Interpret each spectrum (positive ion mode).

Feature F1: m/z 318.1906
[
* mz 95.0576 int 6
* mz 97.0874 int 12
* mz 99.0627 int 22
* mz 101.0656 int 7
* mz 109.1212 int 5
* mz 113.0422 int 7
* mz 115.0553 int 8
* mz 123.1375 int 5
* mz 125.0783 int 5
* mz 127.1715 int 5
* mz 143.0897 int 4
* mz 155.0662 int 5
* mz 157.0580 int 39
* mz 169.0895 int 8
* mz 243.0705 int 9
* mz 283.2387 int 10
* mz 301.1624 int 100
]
Tentative composition C15H28NO6+. A better scan would help confirm this. tR 7.1 min.

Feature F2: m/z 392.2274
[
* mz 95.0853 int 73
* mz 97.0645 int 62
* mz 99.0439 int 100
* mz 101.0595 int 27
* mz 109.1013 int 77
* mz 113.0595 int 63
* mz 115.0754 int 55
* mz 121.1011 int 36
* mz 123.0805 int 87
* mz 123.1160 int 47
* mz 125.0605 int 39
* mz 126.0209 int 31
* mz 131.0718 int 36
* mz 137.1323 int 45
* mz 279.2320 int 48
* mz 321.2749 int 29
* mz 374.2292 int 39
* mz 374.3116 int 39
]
Tentative composition C18H34NO8+. A better scan would help confirm this. tR 7.2 min.
Fragment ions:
  m/z 95.0853 C7H11+
  m/z 97.0645 C6H9O+
  m/z 99.0439 C5H7O2+
  m/z 101.0595 C5H9O2+
  m/z 109.1013 C8H13+
  m/z 113.0595 C6H9O2+
  m/z 115.0754 C6H11O2+
  m/z 121.1011 C9H13+
  m/z 123.0805 C8H11O+
  m/z 123.1160 C9H15+
  m/z 125.0605 C7H9O2+
  m/z 137.1323 C10H17+

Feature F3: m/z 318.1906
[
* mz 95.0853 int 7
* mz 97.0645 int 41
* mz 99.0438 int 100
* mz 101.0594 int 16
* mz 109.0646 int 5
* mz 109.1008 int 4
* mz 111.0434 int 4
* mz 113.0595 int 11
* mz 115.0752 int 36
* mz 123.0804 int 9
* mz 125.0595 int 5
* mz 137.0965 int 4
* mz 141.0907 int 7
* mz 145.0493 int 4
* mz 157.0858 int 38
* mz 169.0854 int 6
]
Ion C15H28NO6+, likely [M+NH4]+ of C15H24O6; structure open. tR 7.1 min.
Chance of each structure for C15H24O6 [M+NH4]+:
  CC=COC1C(C2COC(C)(C)O2)OC2OC(C)(C)OC21, p=11%
  not listed, p=89%
Fragment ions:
  m/z 95.0853 C7H11+
  m/z 97.0645 C6H9O+
  m/z 99.0438 C5H7O2+
  m/z 101.0594 C5H9O2+
  m/z 109.0646 C7H9O+
  m/z 109.1008 C8H13+
  m/z 111.0434 C6H7O2+
  m/z 113.0595 C6H9O2+
  m/z 115.0752 C6H11O2+
  m/z 123.0804 C8H11O+
  m/z 125.0595 C7H9O2+
  m/z 137.0965 C9H13O+
  m/z 141.0907 C8H13O2+
  m/z 145.0493 C6H9O4+
  m/z 157.0858 C8H13O3+
  m/z 169.0854 C9H13O3+

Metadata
Species: Homo sapiens
Instrument: LTQ Velos ETD
Preparation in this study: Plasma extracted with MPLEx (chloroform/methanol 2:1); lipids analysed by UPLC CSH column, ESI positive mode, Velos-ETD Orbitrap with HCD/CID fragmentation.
Material: blood plasma
Method: LC-MS/MS lipidomics, positive mode
Project: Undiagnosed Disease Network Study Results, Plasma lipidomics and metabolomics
